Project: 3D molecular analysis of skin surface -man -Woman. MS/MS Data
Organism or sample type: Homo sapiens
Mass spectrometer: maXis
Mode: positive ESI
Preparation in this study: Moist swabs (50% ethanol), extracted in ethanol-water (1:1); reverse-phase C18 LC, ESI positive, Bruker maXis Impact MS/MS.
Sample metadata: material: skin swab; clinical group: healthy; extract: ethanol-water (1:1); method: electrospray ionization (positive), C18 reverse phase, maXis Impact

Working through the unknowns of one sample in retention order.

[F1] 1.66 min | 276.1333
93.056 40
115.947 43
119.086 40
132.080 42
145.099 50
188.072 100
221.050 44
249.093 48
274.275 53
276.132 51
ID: Likely Alanyl-tryptophan, CC(N)C(=O)NC(Cc1c[nH]c2ccccc12)C(=O)O or a close isomer (C14H17N3O3, [M+H]+). Much of the strong signal is not assigned to this ion.

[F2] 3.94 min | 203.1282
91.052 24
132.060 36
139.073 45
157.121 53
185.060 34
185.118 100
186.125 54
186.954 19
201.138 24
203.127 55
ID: Tentative composition C10H19O4+.

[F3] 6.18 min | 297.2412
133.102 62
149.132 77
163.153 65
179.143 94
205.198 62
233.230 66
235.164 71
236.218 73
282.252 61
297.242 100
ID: Tentative composition C18H33O3+. Much of the strong signal is not assigned to this ion.

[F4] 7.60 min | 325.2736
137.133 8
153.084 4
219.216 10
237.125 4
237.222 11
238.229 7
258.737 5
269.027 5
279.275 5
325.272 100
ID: Tentative composition C20H37O3+.

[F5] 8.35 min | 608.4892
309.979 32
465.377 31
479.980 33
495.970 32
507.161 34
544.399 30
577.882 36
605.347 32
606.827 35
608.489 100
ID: Tentative composition C34H67NNaO6+. Another ion of the same compound would help confirm this. Much of the strong signal is not assigned to this ion.

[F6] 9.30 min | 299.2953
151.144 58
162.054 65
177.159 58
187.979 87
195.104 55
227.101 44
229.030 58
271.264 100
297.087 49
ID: Tentative composition C19H39O2+. Much of the strong signal is not assigned to this ion.

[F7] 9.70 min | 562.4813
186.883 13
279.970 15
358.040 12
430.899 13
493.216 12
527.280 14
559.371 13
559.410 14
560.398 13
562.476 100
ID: Tentative composition C33H65NNaO4+. Another ion of the same compound would help confirm this.
